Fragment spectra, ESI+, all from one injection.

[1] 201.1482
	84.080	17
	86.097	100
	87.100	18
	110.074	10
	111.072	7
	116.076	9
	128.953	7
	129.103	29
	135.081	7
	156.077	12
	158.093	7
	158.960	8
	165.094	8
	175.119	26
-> No confident formula. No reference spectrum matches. Elutes at 0.9 min.

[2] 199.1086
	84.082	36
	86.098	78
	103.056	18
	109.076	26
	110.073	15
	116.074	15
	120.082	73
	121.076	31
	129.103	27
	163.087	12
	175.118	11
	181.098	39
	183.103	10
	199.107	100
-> Composition C9H15N2O3+; not identified further. A better scan would help confirm this. Elutes at 0.8 min.

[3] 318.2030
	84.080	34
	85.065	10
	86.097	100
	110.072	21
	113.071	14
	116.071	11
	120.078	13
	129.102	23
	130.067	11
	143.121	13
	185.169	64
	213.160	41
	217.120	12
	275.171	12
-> Ion formula probably C14H28N3O5+. (p = 0.83). Elutes at 0.8 min.
Candidates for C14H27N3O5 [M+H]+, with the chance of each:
- Val-Leu-Ser, CC(C)CC(NC(=O)C(N)C(C)C)C(=O)NC(CO)C(=O)O, p=15%
- Leu-Val-Ser, CC(C)CC(N)C(=O)NC(C(=O)NC(CO)C(=O)O)C(C)C, p=11%
- Val-Ile-Ser, CCC(C)C(NC(=O)C(N)C(C)C)C(=O)NC(CO)C(=O)O, p=6%
- Ile-Val-Ser, CCC(C)C(N)C(=O)NC(C(=O)NC(CO)C(=O)O)C(C)C, p=6%
- Ser-Leu-Val, CC(C)CC(NC(=O)C(N)CO)C(=O)NC(C(=O)O)C(C)C, p=5%
- something else, p=57%
Assigned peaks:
- 84.080: C5H10N+
- 85.065: C5H9O+
- 86.097: C5H12N+
- 110.072: C5H8N3+
- 113.071: C5H9N2O+
- 116.071: C5H10NO2+
- 130.067: C9H8N+
- 213.160: C11H21N2O2+
- 217.120: C9H17N2O4+

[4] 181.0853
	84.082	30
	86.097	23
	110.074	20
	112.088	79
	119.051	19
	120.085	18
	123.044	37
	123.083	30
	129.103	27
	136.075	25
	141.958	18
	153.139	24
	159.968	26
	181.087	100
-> No confident formula. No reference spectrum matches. Elutes at 0.8 min.

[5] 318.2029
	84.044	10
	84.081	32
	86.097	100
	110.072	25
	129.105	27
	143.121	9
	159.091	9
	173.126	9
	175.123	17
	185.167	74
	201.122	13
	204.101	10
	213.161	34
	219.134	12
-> C14H28N3O5+; most likely C14H27N3O5 as [M+H]+. No structure assigned. (p = 0.83). Elutes at 0.8 min.
Candidates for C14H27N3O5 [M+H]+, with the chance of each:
- Val-Ile-Ser, CCC(C)C(NC(=O)C(N)C(C)C)C(=O)NC(CO)C(=O)O, p=10%
- Leu-Val-Ser, CC(C)CC(N)C(=O)NC(C(=O)NC(CO)C(=O)O)C(C)C, p=10%
- Val-Leu-Ser, CC(C)CC(NC(=O)C(N)C(C)C)C(=O)NC(CO)C(=O)O, p=9%
- Ile-Ser-Val, CCC(C)C(N)C(=O)NC(CO)C(=O)NC(C(=O)O)C(C)C, p=5%
- Ile-Val-Ser, CCC(C)C(N)C(=O)NC(C(=O)NC(CO)C(=O)O)C(C)C, p=5%
- something else, p=61%
Assigned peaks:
- 84.044: C4H6NO+
- 84.081: C5H10N+
- 86.097: C5H12N+
- 110.072: C5H8N3+
- 175.123: C11H15N2+
- 185.167: C10H21N2O+
- 204.101: C12H14NO2+
- 213.161: C11H21N2O2+
- 219.134: C9H19N2O4+

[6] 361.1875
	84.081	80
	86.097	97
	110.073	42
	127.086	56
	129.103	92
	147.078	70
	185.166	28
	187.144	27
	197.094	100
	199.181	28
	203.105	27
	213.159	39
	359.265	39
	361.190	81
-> Low-mass fragments fit 86.097 C5H12N+, 84.081 C5H10N+. Tentative formulas, best first: C18H25N4O4+ (score 0.17, explains 73%). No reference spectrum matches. Elutes at 0.9 min.

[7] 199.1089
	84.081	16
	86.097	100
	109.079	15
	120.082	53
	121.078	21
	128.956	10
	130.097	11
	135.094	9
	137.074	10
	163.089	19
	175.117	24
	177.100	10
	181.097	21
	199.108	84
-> C9H15N2O3+; most likely C9H14N2O3 as [M+H]+. No structure assigned. A better scan would help confirm this. (p = 0.71). Elutes at 0.8 min.
Assigned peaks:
- 84.081: C5H10N+
- 86.097: C5H12N+
- 120.082: C8H10N+
- 199.108: C9H15N2O3+ (precursor)

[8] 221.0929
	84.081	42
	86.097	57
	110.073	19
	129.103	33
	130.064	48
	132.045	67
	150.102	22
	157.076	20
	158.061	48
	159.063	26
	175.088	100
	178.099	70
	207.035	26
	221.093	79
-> Composition C11H13N2O3+; not identified further. A better scan would help confirm this. Elutes at 0.8 min.

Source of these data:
Organism or sample type: Eggerthella lenta
Mass spectrometer: maXis
Study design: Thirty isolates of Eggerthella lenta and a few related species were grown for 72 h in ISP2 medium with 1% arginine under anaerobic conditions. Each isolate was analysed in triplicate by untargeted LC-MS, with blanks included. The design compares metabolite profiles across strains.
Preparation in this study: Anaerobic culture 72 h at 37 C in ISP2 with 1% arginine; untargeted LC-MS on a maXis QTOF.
Method: maXis
Time: 72 h
Strain: DSM11767
Setting: anaerobic, 37 C
Medium: ISP2 with 1% arginine
Study: UCSF E lenta cultures of 30 isolates
Tags: culture
